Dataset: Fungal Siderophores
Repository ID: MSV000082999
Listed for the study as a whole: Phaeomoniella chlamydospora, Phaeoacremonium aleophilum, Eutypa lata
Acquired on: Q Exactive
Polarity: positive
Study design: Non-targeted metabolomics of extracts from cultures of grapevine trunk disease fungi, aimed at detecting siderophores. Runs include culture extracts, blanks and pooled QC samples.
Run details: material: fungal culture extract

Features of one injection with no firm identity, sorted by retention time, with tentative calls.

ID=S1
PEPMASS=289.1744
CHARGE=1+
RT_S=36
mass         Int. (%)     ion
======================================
67.0544      19.4         C5H7+
70.0652      5.6          C4H8N+
71.0492      5.5          C4H7O+
82.0650      11.4         C5H8N+
84.0806      20.4         C5H10N+
85.0646      19.9         C5H9O+
86.0598      7.6          C4H8NO+
95.0488      12.5         C6H7O+ loss of C7H18N2O4
99.0913      52.3         C5H11N2+ loss of C8H14O5
113.0592     100.0        C6H9O2+ loss of C7H16N2O3
128.0701     6.2          C6H10NO2+ loss of C7H15NO3
142.0858     25.2         C7H12NO2+ loss of C6H13NO3
144.1014     41.0         C7H14NO2+ loss of C6H11NO3
145.0966     7.8          C6H13N2O2+ loss of C7H12O3
146.0806     6.5          C6H12NO3+ loss of C7H13NO2
159.1123     33.0         C7H15N2O2+ loss of C6H10O3
177.1227     25.0         C7H17N2O3+ loss of C6H8O2
289.1744     56.5         precursor
Assignment: Ion C13H25N2O5+, likely [M+H]+ of C13H24N2O5; structure open. Confidence 0.89.
Structure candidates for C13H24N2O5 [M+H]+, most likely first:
  0.22 CNC(CCCN(O)C(=O)C=C(C)CCO)C(=O)OC (in silico)
  0.78 other

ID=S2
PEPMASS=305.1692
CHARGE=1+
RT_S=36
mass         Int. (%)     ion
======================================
57.0702      2.5
62.0603      14.7         C2H8NO+
67.0544      13.8         C5H7+
68.0496      23.4         C4H6N+
70.0652      6.5          C4H8N+
71.0492      4.6          C4H7O+
84.0806      2.5
85.0646      14.4         C5H9O+
86.0598      40.0         C4H8NO+
95.0488      9.2          C6H7O+
113.0593     97.9         C6H9O2+ loss of C7H16N2O4
114.0546     36.1         C5H8NO2+ loss of C8H17NO4
132.0650     53.4         C5H10NO3+ loss of C8H15NO3
174.1120     2.3
175.1072     100.0        C7H15N2O3+ loss of C6H10O3
193.1176     14.9         C7H17N2O4+ loss of C6H8O2
244.1171     22.8         C11H18NO5+ loss of C2H7NO
305.1692     37.9         precursor
Assignment: Best ion formula, uncertain: C13H25N2O6+. Confidence 0.55.
Structure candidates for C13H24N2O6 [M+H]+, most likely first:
  0.19 CC(=CC(=O)N(O)CCCC(C(=O)O)[N+](C)(C)[O-])CCO (in silico)
  0.81 other

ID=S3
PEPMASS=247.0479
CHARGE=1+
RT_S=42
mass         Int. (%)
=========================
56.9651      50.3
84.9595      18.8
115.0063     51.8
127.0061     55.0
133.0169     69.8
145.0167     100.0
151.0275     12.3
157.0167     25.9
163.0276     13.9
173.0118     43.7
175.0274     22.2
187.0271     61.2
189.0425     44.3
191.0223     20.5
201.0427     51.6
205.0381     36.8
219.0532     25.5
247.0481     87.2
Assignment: Reads as calcium adduct ion (CaC8H15O6+). Confidence 0.94.

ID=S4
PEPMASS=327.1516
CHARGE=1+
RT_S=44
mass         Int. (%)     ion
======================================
84.0807      4.8          C5H10N+
98.0963      3.6          C6H12N+
113.1070     22.2         C6H13N2+
135.0411     4.1          C6H8NaO2+ loss of C7H16N2O4
154.0472     2.7          C5H9NNaO3+ loss of C8H15NO3
155.0549     2.1
180.0627     2.8          C7H11NNaO3+ loss of C6H13NO3
222.0733     64.1         C9H13NNaO4+ loss of C4H11NO2
238.1044     19.6         C10H17NNaO4+ loss of C3H7NO2
249.0961     2.0
250.1049     2.9          C11H17NNaO4+ loss of C2H7NO2
252.0835     8.3          C10H15NNaO5+ loss of C3H9NO
266.0991     23.8         C11H17NNaO5+ loss of C2H7NO
267.1070     37.0
268.1152     2.9          C11H19NNaO5+ loss of C2H5NO
295.1252     3.0          C12H20N2NaO5+ loss of CH4O
309.1412     2.6          C13H22N2NaO5+ loss of H2O
327.1517     100.0        precursor
Assignment: Best ion formula, uncertain: C13H24N2NaO6+. Confidence 0.57.
Structure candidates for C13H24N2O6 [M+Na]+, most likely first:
  0.15 CC(=CC(=O)N(O)CCCC(C(=O)O)[N+](C)(C)[O-])CCO (in silico)
  0.85 other

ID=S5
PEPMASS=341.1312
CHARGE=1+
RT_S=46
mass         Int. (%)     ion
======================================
98.0961      4.5          C6H12N+
108.0417     12.4         C4H7NNaO+
113.1070     17.5         C6H13N2+
126.0521     2.9          C4H9NNaO2+
136.0366     1.6
154.0470     10.3         C5H9NNaO3+ loss of C8H13NO4
155.0551     7.8          C4H11O6+ loss of C9H11N2NaO
167.0313     1.6
181.0338     1.6
222.0733     51.9         C9H13NNaO4+ loss of C4H9NO3
236.0889     8.0          C10H15NNaO4+ loss of C3H7NO3
252.0838     16.8         C10H15NNaO5+ loss of C3H7NO2
280.0783     24.3         C11H15NNaO6+ loss of C2H7NO
281.0863     50.6         C11H16NNaO6+•
281.1188     2.5
309.1409     4.3
323.1201     3.8          C13H20N2NaO6+ loss of H2O
341.1312     100.0        precursor
Assignment: Best ion formula, uncertain: C13H22N2NaO7+. Another ion of the same compound would help confirm this. Confidence 0.73.

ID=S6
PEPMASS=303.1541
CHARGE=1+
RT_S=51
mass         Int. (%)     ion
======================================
67.0544      18.9         C5H7+
68.0496      10.5         C4H6N+
70.0652      9.2          C4H8N+
84.0807      17.2         C5H10N+
85.0647      18.7         C5H9O+
86.0599      17.9         C4H8NO+
95.0489      12.6         C6H7O+
99.0914      7.6          C5H11N2+
113.0594     100.0        C6H9O2+ loss of C7H14N2O4
114.0547     9.8          C5H8NO2+ loss of C8H15NO4
128.0702     26.2         C6H10NO2+ loss of C7H13NO4
144.1015     15.4         C7H14NO2+ loss of C6H9NO4
146.0807     14.9         C6H12NO3+ loss of C7H11NO3
158.1172     52.3         C8H16NO2+ loss of C5H7NO4
173.1280     27.3         C8H17N2O2+ loss of C5H6O4
177.1229     7.9          C7H17N2O3+ loss of C6H6O3
191.1384     18.6         C8H19N2O3+ loss of C5H4O3
303.1541     40.7         precursor
Assignment: Best ion formula, uncertain: C13H23N2O6+. Confidence 0.55.
Structure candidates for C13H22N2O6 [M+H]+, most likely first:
  0.48 CC(=O)NC(CCCN(O)C(=O)C=C(C)CCO)C(=O)O
  0.52 other

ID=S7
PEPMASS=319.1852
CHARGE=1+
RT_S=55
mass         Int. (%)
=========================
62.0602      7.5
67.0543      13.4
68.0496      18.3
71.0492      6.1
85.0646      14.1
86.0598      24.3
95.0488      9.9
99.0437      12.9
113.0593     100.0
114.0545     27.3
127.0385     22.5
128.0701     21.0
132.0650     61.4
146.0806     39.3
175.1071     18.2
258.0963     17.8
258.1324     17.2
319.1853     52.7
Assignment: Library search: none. Ranked ion formulas (unconfirmed): C14H27N2O6+ 0.57. The first would be C14H26N2O6 as [M+H]+. If C14H27N2O6+: main product ions: 258.1324 C12H20NO5+, 175.1071 C7H15N2O3+, 146.0806 C6H12NO3+, 132.0650 C5H10NO3+, 128.0701 C6H10NO2+, 127.0385 C6H7O3+, 114.0545 C5H8NO2+, 113.0593 C6H9O2+, 99.0437 C5H7O2+, 95.0488 C6H7O+, 86.0598 C4H8NO+, 85.0646 C5H9O+, 71.0492 C4H7O+, 68.0496 C4H6N+, 67.0543 C5H7+, 62.0602 C2H8NO+.

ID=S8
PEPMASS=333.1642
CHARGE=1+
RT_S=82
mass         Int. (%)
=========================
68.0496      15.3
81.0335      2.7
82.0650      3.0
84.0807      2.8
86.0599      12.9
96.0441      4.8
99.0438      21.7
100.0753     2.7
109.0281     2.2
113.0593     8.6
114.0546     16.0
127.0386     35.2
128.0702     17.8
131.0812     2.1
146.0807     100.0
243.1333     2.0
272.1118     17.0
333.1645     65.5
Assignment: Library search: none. No formula scored well. Fragments with one fitting formula: 146.0807 C6H12NO3+, 128.0702 C6H10NO2+, 127.0386 C6H7O3+, 114.0546 C5H8NO2+, 113.0593 C6H9O2+, 99.0438 C5H7O2+, 86.0599 C4H8NO+, 68.0496 C4H6N+.

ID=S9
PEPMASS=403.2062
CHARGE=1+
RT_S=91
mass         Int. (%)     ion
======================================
67.0544      20.3         C5H7+
68.0496      5.4          C4H6N+
71.0492      5.6          C4H7O+
85.0647      19.7         C5H9O+
86.0599      8.9          C4H8NO+
95.0488      11.3         C6H7O+
113.0593     79.2         C6H9O2+
114.0547     5.5          C5H8NO2+
128.0701     17.0         C6H10NO2+
143.0811     7.0          C6H11N2O2+
146.0807     8.6          C6H12NO3+
198.1117     9.2          C10H16NO3+
241.1178     4.3          C11H17N2O4+ loss of C7H14O4
256.1170     9.6          C12H18NO5+ loss of C6H13NO3
258.1326     10.5         C12H20NO5+ loss of C6H11NO3
273.1434     9.8          C12H21N2O5+ loss of C6H10O3
291.1538     15.3         C12H23N2O6+ loss of C6H8O2
403.2063     100.0        precursor
Assignment: Best ion formula, uncertain: C18H31N2O8+. Confidence 0.50.

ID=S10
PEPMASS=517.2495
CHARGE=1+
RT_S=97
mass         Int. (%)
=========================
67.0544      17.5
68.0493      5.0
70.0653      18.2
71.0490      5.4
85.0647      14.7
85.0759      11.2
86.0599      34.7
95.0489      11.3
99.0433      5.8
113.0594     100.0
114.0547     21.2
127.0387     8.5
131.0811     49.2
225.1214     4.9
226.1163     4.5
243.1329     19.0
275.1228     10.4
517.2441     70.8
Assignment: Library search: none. Ranked ion formulas (unconfirmed): C22H37N4O10+ 0.15. Fragments with one fitting formula: 131.0811 C5H11N2O2+, 127.0387 C6H7O3+, 114.0547 C5H8NO2+, 113.0594 C6H9O2+, 95.0489 C6H7O+, 86.0599 C4H8NO+, 85.0759 C4H9N2+, 85.0647 C5H9O+, 71.0490 C4H7O+, 70.0653 C4H8N+, 68.0493 C4H6N+, 67.0544 C5H7+.

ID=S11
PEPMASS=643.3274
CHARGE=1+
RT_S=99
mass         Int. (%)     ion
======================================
68.0498      2.9
70.0652      12.0         C4H8N+
84.0807      16.4         C5H10N+
86.0599      100.0        C4H8NO+
95.0490      17.3         C6H7O+
99.0441      4.2          C5H7O2+
99.0913      13.9         C5H11N2+
113.0597     3.7
114.0546     16.9         C5H8NO2+
127.0389     4.9          C6H7O3+
131.0809     24.0         C5H11N2O2+
145.0967     17.4         C6H13N2O2+
201.8737     3.0
210.1468     2.5
226.1188     4.8          C10H16N3O3+
239.1380     4.7          C12H19N2O3+
257.1493     11.6         C12H21N2O4+
643.3257     32.8         precursor
Assignment: Best ion formula, uncertain: C40H43N4O4+. Confidence 0.51.
Structure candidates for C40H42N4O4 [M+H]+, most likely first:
  0.30 CC1C(CN(C)CCc2ccccn2)OC(c2ccc(-c3ccccc3CNC(=O)c3cccnc3)cc2)OC1c1ccc(CO)cc1
  0.07 CC1C(CN(C)CCc2ccccn2)OC(c2ccc(-c3cccc(CNC(=O)c4cccnc4)c3)cc2)OC1c1ccc(CO)cc1
  0.07 CC1C(CN(C)CCc2ccccn2)OC(c2cccc(-c3cccc(CNC(=O)c4cccnc4)c3)c2)OC1c1ccc(CO)cc1
  0.56 other

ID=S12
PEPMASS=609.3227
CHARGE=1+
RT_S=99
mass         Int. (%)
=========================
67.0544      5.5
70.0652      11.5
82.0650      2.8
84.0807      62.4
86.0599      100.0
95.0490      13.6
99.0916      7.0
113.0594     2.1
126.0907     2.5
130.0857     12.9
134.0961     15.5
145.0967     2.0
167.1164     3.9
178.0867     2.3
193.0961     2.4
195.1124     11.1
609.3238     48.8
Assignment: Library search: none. Ranked ion formulas (unconfirmed): C28H45N6O9+ 0.26. Fragments with one fitting formula: 134.0961 C9H12N+, 130.0857 C6H12NO2+, 99.0916 C5H11N2+, 95.0490 C6H7O+, 86.0599 C4H8NO+, 84.0807 C5H10N+, 70.0652 C4H8N+, 67.0544 C5H7+.

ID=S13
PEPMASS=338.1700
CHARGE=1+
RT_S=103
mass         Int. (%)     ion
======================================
67.0544      17.5         C5H7+
68.0497      18.3         C4H6N+
70.0653      4.0
85.0645      15.5         C5H9O+
95.0491      10.0         C6H7O+
113.0593     100.0        C6H9O2+
113.0705     20.4         C5H9N2O+
114.0548     10.6         C5H8NO2+
118.0647     19.2         C8H8N+
135.0915     13.9         C8H11N2+
163.0860     17.5         C9H11N2O+ loss of C7H13NO4
191.0802     7.5          C10H11N2O2+ loss of C6H13NO3
193.0968     6.5          C10H13N2O2+ loss of C6H11NO3
226.1183     45.0         C10H16N3O3+ loss of C6H8O2
232.9282     8.5
297.0632     3.9
315.0740     4.4
338.1691     30.7         precursor
Assignment: Best ion formula, uncertain: C16H24N3O5+. Confidence 0.76.

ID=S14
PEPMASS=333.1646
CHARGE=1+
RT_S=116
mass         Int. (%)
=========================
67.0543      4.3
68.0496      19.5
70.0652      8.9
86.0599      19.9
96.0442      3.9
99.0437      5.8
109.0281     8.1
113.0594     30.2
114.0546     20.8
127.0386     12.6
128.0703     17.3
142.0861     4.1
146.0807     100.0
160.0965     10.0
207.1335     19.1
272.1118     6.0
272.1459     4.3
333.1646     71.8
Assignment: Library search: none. Ranked ion formulas (unconfirmed): C14H25N2O7+ 0.78. The first would be C14H24N2O7 as [M+H]+. If C14H25N2O7+: fragment formulas: 272.1118 C12H18NO6+, 207.1335 C8H19N2O4+, 160.0965 C7H14NO3+, 146.0807 C6H12NO3+, 142.0861 C7H12NO2+, 128.0703 C6H10NO2+, 127.0386 C6H7O3+, 114.0546 C5H8NO2+, 113.0594 C6H9O2+, 109.0281 C6H5O2+, 99.0437 C5H7O2+, 86.0599 C4H8NO+, 70.0652 C4H8N+, 68.0496 C4H6N+, 67.0543 C5H7+.

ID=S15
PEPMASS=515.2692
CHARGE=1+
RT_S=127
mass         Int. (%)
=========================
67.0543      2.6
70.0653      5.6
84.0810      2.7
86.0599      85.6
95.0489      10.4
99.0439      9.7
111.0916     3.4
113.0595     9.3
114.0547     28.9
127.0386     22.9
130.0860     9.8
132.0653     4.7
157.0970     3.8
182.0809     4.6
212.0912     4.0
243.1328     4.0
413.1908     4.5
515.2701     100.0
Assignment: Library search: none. Ranked ion formulas (unconfirmed): C23H39N4O9+ 0.15. Fragments with one fitting formula: 132.0653 C5H10NO3+, 130.0860 C6H12NO2+, 127.0386 C6H7O3+, 114.0547 C5H8NO2+, 113.0595 C6H9O2+, 99.0439 C5H7O2+, 95.0489 C6H7O+, 86.0599 C4H8NO+, 70.0653 C4H8N+.

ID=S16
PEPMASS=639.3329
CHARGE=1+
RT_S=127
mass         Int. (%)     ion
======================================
67.0544      36.5         C5H7+
70.0653      34.9         C4H8N+
71.0494      33.7         C4H7O+
86.0600      25.9         C4H8NO+
94.0650      45.0         C6H8N+
95.0489      72.9         C6H7O+
110.0597     36.9         C6H8NO+
113.0595     63.0         C6H9O2+
114.0547     31.1         C5H8NO2+
134.0960     11.9         C9H12N+
150.0912     30.4         C9H12NO+
162.0910     79.2         C10H12NO+
166.0861     11.9         C9H12NO2+
178.0854     24.6         C10H12NO2+
180.1015     17.4         C10H14NO2+
193.0969     23.0         C10H13N2O2+
195.1124     30.0         C10H15N2O2+
639.3326     100.0        precursor
Assignment: Best ion formula, uncertain: C29H47N6O10+. Confidence 0.51.

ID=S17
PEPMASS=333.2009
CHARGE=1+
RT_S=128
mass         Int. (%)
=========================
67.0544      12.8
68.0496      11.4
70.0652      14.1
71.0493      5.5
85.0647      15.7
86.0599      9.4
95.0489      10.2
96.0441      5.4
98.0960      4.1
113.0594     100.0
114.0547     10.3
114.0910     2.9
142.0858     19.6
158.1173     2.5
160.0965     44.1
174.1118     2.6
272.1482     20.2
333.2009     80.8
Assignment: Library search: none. Ranked ion formulas (unconfirmed): C15H29N2O6+ 0.73. The first would be C15H28N2O6 as [M+H]+. If C15H29N2O6+: fragment formulas: 272.1482 C13H22NO5+, 160.0965 C7H14NO3+, 142.0858 C7H12NO2+, 114.0547 C5H8NO2+, 113.0594 C6H9O2+, 98.0960 C6H12N+, 96.0441 C5H6NO+, 95.0489 C6H7O+, 86.0599 C4H8NO+, 85.0647 C5H9O+, 71.0493 C4H7O+, 70.0652 C4H8N+, 68.0496 C4H6N+, 67.0544 C5H7+.

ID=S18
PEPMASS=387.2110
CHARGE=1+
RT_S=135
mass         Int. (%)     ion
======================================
67.0543      24.6         C5H7+
68.0496      23.5         C4H6N+
85.0646      20.8         C5H9O+
85.0758      19.3         C4H9N2+
86.0598      9.8          C4H8NO+
95.0488      24.0         C6H7O+
100.0753     10.4         C5H10NO+
112.0753     11.4         C6H10NO+
113.0592     100.0        C6H9O2+
128.0701     77.1         C6H10NO2+
130.0857     7.7          C6H12NO2+
131.0810     13.6         C5H11N2O2+
145.0966     25.4         C6H13N2O2+
225.1227     21.9         C11H17N2O3+ loss of C7H14O4
257.1486     12.5         C12H21N2O4+ loss of C6H10O3
275.1590     29.0         C12H23N2O5+ loss of C6H8O2
369.2010     25.3         C18H29N2O6+ loss of H2O
387.2115     67.8         precursor
Assignment: Best ion formula, uncertain: C18H31N2O7+. Likely class: Carboxylic acids and derivatives. Confidence 0.70.

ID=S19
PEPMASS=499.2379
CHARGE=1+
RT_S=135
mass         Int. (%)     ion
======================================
67.0544      23.7         C5H7+
68.0496      9.3          C4H6N+
70.0652      17.5         C4H8N+
71.0492      6.9          C4H7O+
85.0646      21.1         C5H9O+
86.0599      22.4         C4H8NO+
95.0488      13.5         C6H7O+
99.0438      9.2          C5H7O2+
113.0593     100.0        C6H9O2+
113.0705     15.2         C5H9N2O+
114.0546     20.6         C5H8NO2+
127.0385     10.8         C6H7O3+
131.0811     20.3         C5H11N2O2+
226.1181     15.7         C10H16N3O3+
243.1340     9.9          C11H19N2O4+
355.1967     10.9
369.1752     16.1         C16H25N4O6+ loss of C6H10O3
499.2383     75.4         precursor
Assignment: Ion C22H35N4O9+, likely [M+H]+ of C22H34N4O9; structure open. Confidence 0.88.

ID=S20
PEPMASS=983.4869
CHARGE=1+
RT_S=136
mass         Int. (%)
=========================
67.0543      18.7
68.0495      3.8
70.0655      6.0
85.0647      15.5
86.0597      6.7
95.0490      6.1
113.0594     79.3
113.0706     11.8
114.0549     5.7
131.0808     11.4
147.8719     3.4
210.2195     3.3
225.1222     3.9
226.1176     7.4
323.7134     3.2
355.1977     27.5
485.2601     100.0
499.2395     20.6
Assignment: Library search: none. No formula scored well. Fragments with one fitting formula: 131.0808 C5H11N2O2+, 114.0549 C5H8NO2+, 113.0706 C5H9N2O+, 113.0594 C6H9O2+, 95.0490 C6H7O+, 86.0597 C4H8NO+, 85.0647 C5H9O+, 70.0655 C4H8N+, 67.0543 C5H7+.

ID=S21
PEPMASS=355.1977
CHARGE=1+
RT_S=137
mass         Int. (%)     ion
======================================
67.0544      6.1          C5H7+
70.0652      3.5          C4H8N+
85.0646      5.4          C5H9O+
86.0599      3.0          C4H8NO+
95.0489      4.0          C6H7O+
97.0758      3.9          C5H9N2+
112.0866     2.6          C5H10N3+
113.0593     22.6         C6H9O2+
150.0783     2.7          C8H10N2O+•
164.0814     3.1          C8H10N3O+ loss of C8H17NO4
191.1285     3.4          C10H15N4+ loss of C6H12O5
192.1124     8.9          C10H14N3O+ loss of C6H13NO4
207.1235     6.6          C10H15N4O+ loss of C6H12O4
208.1075     12.7         C10H14N3O2+ loss of C6H13NO3
210.1231     5.5          C10H16N3O2+ loss of C6H11NO3
225.1230     3.3          C11H17N2O3+ loss of C5H10N2O2
243.1446     20.3         C10H19N4O3+ loss of C6H8O2
355.1966     100.0        precursor
Assignment: Best ion formula, uncertain: C16H27N4O5+. Confidence 0.61.
Structure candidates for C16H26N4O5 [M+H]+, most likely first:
  0.16 COCc1cn(CC2CC(NC(=O)C3CCOCC3)C(O)C2O)nn1
  0.84 other

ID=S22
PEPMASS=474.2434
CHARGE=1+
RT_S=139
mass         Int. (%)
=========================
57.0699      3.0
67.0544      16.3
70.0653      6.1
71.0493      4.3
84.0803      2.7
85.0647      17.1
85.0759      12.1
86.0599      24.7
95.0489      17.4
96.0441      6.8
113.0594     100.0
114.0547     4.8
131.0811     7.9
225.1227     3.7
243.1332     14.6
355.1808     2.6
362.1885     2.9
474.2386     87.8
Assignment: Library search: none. Ranked ion formulas (unconfirmed): C21H36N3O9+ 0.55. The first would be C21H35N3O9 as [M+H]+. If C21H36N3O9+: fragment formulas: 243.1332 C11H19N2O4+, 131.0811 C5H11N2O2+, 114.0547 C5H8NO2+, 113.0594 C6H9O2+, 96.0441 C5H6NO+, 95.0489 C6H7O+, 86.0599 C4H8NO+, 85.0759 C4H9N2+, 85.0647 C5H9O+, 71.0493 C4H7O+, 70.0653 C4H8N+, 67.0544 C5H7+.

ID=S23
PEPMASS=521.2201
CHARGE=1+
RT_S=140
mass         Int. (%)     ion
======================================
135.0521     2.5          C5H8N2NaO+
164.0679     0.6
192.0734     1.3          C7H11N3NaO2+
202.0948     1.4          C9H13N3NaO+
206.0900     1.2          C8H13N3NaO2+
222.0855     1.1
249.1320     0.7
276.0951     2.2          C11H15N3NaO4+
304.1260     3.6          C13H19N3NaO4+
332.1578     0.6
333.1533     4.3
334.1345     2.4
347.1698     1.1
365.1775     1.2
377.1777     1.4
395.1891     18.6         C16H28N4NaO6+ loss of C6H6O3
477.2308     13.9         C21H34N4NaO7+ loss of CO2
521.2206     100.0        precursor
Assignment: Ion C22H34N4NaO9+, likely [M+Na]+ of C22H34N4O9; structure open. Another ion of the same compound would help confirm this. Confidence 0.82.

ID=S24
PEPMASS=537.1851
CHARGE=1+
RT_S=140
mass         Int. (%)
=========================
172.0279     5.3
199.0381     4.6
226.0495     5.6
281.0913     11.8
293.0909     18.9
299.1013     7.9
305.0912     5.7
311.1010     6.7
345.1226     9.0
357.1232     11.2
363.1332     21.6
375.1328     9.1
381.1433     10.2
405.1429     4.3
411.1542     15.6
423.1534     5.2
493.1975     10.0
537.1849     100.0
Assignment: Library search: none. Ranked ion formulas (unconfirmed): C28H29N2O9+ 0.23. Mass differences fit C5H8O4 to 405.1429, C6H10O5 to 375.1328, C6H12O6 to 357.1232.

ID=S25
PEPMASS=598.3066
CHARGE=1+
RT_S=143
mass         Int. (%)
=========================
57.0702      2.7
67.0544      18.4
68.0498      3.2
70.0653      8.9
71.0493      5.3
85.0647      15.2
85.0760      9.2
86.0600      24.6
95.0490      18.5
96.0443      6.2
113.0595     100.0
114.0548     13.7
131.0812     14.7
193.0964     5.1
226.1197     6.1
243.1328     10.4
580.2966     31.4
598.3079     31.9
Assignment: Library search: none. Ranked ion formulas (unconfirmed): C27H44N5O10+ 0.21. Mass differences fit H2O to 580.2966. Fragments with one fitting formula: 131.0812 C5H11N2O2+, 114.0548 C5H8NO2+, 113.0595 C6H9O2+, 96.0443 C5H6NO+, 95.0490 C6H7O+, 86.0600 C4H8NO+, 85.0760 C4H9N2+, 85.0647 C5H9O+, 71.0493 C4H7O+, 70.0653 C4H8N+, 67.0544 C5H7+.
